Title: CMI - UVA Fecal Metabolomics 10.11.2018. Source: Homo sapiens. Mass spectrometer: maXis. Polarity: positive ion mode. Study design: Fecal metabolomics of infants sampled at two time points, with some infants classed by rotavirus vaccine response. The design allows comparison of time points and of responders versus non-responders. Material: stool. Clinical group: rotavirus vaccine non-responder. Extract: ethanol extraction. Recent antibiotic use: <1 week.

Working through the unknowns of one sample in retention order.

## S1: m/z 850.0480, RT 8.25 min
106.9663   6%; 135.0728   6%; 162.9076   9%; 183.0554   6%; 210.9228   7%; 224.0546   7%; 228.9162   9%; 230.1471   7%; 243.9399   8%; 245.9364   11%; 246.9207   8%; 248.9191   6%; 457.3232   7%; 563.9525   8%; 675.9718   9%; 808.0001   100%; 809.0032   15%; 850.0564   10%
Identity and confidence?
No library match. No confident formula. Mass differences fit C3H6 to 808.0001.

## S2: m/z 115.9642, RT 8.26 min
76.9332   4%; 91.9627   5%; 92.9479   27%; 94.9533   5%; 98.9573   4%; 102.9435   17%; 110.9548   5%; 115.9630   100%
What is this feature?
Reads as inorganic or metal-containing ion. Estimated probability 0.80.

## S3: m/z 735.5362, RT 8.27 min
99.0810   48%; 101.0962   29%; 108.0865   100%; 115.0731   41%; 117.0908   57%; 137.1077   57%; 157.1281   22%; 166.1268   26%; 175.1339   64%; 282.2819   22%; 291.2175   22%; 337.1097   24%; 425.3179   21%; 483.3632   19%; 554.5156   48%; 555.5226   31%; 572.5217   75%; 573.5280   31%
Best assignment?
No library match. No confident formula. By mass alone: 137.1077 C8H13N2+, 101.0962 C6H13O+, 99.0810 C6H11O+.

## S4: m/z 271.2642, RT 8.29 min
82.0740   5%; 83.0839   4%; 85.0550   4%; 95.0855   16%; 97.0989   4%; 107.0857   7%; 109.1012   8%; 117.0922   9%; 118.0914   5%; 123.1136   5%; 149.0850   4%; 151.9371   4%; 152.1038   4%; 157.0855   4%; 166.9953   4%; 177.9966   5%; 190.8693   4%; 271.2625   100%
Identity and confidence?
Composition C17H35O2+; not identified further.

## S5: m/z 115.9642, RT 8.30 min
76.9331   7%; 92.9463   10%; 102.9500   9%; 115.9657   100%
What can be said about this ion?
Reads as inorganic or metal-containing ion. A better scan would help confirm this. Estimated probability 0.78.

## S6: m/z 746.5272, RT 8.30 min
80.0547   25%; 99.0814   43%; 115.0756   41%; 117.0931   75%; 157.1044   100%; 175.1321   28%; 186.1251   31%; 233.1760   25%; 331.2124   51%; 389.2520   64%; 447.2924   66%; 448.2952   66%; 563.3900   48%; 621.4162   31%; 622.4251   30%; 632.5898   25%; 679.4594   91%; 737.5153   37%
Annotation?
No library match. No confident formula. By mass alone: 115.0756 C6H11O2+.

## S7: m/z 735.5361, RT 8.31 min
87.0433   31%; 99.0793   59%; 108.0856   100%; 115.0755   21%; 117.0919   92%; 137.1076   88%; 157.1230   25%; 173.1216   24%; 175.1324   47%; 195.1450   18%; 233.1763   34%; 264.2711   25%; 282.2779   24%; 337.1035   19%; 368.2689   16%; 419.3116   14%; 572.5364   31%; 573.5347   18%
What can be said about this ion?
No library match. No confident formula. By mass alone: 157.1230 C9H17O2+, 137.1076 C8H13N2+, 117.0919 C6H13O2+, 115.0755 C6H11O2+.

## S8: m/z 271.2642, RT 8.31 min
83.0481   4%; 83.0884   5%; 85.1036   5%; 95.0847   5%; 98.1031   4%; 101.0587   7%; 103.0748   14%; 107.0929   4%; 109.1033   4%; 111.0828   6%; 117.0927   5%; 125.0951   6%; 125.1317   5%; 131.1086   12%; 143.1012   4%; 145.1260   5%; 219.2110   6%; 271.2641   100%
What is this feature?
Composition C17H35O2+; not identified further.

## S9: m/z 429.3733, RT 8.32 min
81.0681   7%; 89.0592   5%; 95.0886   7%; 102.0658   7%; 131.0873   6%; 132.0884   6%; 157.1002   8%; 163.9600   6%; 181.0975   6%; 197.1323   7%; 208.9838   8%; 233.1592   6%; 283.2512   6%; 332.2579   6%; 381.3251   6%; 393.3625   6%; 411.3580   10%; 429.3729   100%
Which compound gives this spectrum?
Best ion formula, uncertain: C29H49O2+. A better scan would help confirm this.

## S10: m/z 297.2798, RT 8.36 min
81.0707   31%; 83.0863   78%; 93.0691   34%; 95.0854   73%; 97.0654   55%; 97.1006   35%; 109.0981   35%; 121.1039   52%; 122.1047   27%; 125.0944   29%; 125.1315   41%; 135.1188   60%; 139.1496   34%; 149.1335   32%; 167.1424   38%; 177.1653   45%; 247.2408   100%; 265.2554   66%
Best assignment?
Composition C19H37O2+; not identified further.

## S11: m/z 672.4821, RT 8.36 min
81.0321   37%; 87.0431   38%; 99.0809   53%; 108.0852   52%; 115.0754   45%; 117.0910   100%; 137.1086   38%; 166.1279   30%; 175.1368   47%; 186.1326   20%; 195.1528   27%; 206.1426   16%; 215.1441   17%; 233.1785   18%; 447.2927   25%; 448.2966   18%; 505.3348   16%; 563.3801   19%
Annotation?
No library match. No confident formula. By mass alone: 117.0910 C6H13O2+, 115.0754 C6H11O2+, 99.0809 C6H11O+.

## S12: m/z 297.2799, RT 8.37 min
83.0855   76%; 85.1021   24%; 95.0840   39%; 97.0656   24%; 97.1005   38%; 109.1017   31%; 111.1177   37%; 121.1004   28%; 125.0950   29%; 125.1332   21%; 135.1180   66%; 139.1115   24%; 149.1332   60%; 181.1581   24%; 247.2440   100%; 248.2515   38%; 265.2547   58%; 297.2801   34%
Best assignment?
Composition C19H37O2+; not identified further. Estimated probability 1.00.
Fragment ions: 297.2801: precursor; 181.1581: C12H21O+; 149.1332: C11H17+; 139.1115: C9H15O+; 135.1180: C10H15+; 125.1332: C9H17+; 111.1177: C8H15+; 109.1017: C8H13+; 97.1005: C7H13+; 97.0656: C6H9O+; 85.1021: C6H13+; 83.0855: C6H11+

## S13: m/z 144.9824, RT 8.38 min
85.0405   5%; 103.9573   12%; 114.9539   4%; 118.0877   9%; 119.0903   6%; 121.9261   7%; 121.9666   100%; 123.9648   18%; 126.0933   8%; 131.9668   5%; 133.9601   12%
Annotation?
Reads as inorganic or metal-containing ion. Estimated probability 0.80.

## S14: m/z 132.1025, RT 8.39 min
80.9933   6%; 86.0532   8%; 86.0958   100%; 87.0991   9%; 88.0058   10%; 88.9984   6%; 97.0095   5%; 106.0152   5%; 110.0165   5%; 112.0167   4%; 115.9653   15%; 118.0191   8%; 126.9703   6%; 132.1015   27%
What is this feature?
[M+H]+ of C6H13NO2; a weak lead is Leucine, CC(C)CC(N)C(=O)O or something close to it. Likely class: Carboxylic acids and derivatives. A better scan would help confirm this. Estimated probability 0.64.
Structure candidates for C6H13NO2 [M+H]+, most likely first: Leucine, CC(C)CC(N)C(=O)O, p=64%; Isoleucine, CCC(C)C(N)C(=O)O, p=5%; not listed, p=31%
Fragment ions: 132.1015: precursor; 86.0958: C5H12N+ (loss of CH2O2)

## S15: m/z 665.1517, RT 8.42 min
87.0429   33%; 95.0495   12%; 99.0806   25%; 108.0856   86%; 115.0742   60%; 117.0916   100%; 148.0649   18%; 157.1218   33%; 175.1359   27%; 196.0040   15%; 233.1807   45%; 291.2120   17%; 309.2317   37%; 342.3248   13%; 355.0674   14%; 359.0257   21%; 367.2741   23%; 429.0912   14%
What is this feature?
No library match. No confident formula. By mass alone: 117.0916 C6H13O2+, 99.0806 C6H11O+, 95.0495 C6H7O+.

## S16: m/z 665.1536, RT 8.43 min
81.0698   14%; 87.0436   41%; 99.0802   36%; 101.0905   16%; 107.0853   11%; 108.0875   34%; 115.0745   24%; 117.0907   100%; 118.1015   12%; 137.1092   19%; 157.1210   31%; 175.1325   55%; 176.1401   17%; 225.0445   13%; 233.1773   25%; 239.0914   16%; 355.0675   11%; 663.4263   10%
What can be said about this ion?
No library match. No confident formula. By mass alone: 107.0853 C8H11+, 81.0698 C6H9+.

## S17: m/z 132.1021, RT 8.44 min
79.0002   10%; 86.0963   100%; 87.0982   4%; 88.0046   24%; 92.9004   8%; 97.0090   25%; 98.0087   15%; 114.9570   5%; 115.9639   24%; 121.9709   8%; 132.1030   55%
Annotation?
[M+H]+ of C6H13NO2; a weak lead is Leucine, CC(C)CC(N)C(=O)O or something close to it. Likely class: Carboxylic acids and derivatives. Estimated probability 0.51.
Structure candidates for C6H13NO2 [M+H]+, most likely first: Leucine, CC(C)CC(N)C(=O)O, p=51%; Isoleucine, CCC(C)C(N)C(=O)O, p=7%; not listed, p=42%
Fragment ions: 132.1030: precursor; 86.0963: C5H12N+ (loss of CH2O2)

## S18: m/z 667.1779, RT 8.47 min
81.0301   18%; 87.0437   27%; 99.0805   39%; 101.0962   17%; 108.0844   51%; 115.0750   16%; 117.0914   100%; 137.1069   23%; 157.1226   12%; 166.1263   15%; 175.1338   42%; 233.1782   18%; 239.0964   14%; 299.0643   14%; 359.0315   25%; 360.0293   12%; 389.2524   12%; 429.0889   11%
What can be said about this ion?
Reads as siloxane background ion. A better scan would help confirm this. Estimated probability 0.93.

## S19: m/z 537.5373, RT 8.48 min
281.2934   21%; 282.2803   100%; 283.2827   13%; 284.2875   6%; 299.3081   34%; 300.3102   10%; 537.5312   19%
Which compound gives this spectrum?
C34H69N2O2+; most likely C34H68N2O2 as [M+H]+. No structure assigned. A better scan would help confirm this. Estimated probability 0.75.
Structure candidates for C34H68N2O2 [M+H]+, most likely first: N-[2-(hexadecanoylamino)ethyl]hexadecanamide, CCCCCCCCCCCCCCCC(=O)NCCNC(=O)CCCCCCCCCCCCCCC, p=20%; 2-hexyl-N-[2-(2-hexyldecanoylamino)ethyl]decanamide, CCCCCCCCC(CCCCCC)C(=O)NCCNC(=O)C(CCCCCC)CCCCCCCC, p=6%; not listed, p=74%
Fragment ions: 537.5312: precursor; 282.2803: C18H36NO+

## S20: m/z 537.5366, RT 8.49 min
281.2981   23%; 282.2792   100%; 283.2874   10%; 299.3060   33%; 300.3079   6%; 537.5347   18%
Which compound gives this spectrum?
[M+H]+ of C34H68N2O2; a weak lead is N-[2-(hexadecanoylamino)ethyl]hexadecanamide, CCCCCCCCCCCCCCCC(=O)NCCNC(=O)CCCCCCCCCCCCCCC or something close to it. Likely class: Fatty Acyls. Estimated probability 0.67.
Structure candidates for C34H68N2O2 [M+H]+, most likely first: N-[2-(hexadecanoylamino)ethyl]hexadecanamide, CCCCCCCCCCCCCCCC(=O)NCCNC(=O)CCCCCCCCCCCCCCC, p=67%; not listed, p=33%
Fragment ions: 537.5347: precursor; 299.3060: C18H39N2O+; 282.2792: C18H36NO+

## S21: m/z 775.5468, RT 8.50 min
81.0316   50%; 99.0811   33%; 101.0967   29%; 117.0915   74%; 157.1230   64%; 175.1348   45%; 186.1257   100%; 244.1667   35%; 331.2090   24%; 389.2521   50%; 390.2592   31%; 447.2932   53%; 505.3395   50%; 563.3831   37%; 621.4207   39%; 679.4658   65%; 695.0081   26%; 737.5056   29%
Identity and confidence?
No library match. No confident formula. By mass alone: 157.1230 C9H17O2+, 117.0915 C6H13O2+, 101.0967 C6H13O+, 99.0811 C6H11O+.

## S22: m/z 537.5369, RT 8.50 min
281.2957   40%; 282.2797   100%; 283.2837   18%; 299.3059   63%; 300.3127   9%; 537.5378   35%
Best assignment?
[M+H]+ of C34H68N2O2; a weak lead is N-[2-(hexadecanoylamino)ethyl]hexadecanamide, CCCCCCCCCCCCCCCC(=O)NCCNC(=O)CCCCCCCCCCCCCCC or something close to it. Estimated probability 0.67.
Structure candidates for C34H68N2O2 [M+H]+, most likely first: N-[2-(hexadecanoylamino)ethyl]hexadecanamide, CCCCCCCCCCCCCCCC(=O)NCCNC(=O)CCCCCCCCCCCCCCC, p=67%; not listed, p=33%
Fragment ions: 537.5378: precursor; 299.3059: C18H39N2O+; 282.2797: C18H36NO+; 281.2957: C18H37N2+

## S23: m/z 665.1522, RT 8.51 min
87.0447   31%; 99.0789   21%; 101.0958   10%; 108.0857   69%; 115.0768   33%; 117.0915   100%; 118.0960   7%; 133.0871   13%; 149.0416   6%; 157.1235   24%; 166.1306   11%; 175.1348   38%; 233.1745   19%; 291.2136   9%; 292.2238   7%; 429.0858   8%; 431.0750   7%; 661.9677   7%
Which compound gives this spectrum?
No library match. No confident formula. By mass alone: 117.0915 C6H13O2+, 87.0447 C4H7O2+.

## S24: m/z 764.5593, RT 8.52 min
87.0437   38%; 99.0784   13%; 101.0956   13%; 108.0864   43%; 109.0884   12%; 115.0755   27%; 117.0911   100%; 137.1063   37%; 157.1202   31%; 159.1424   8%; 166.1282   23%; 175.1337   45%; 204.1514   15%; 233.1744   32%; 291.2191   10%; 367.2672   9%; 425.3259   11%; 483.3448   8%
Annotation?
Best ion formula, uncertain: C44H79NO7P+. A better scan would help confirm this. Estimated probability 0.65.
Fragment ions: 483.3448: C24H52O7P+; 291.2191: C18H29NO2+•; 233.1744: C12H25O4+; 175.1337: C9H19O3+; 117.0911: C6H13O2+; 115.0755: C6H11O2+; 101.0956: C6H13O+; 87.0437: C4H7O2+

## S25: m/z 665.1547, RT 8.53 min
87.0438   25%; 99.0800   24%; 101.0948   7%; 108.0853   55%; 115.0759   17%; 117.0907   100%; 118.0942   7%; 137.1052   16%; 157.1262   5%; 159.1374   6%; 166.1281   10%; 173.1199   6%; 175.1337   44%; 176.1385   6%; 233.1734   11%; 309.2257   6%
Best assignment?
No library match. No confident formula. By mass alone: 115.0759 C6H11O2+, 87.0438 C4H7O2+.
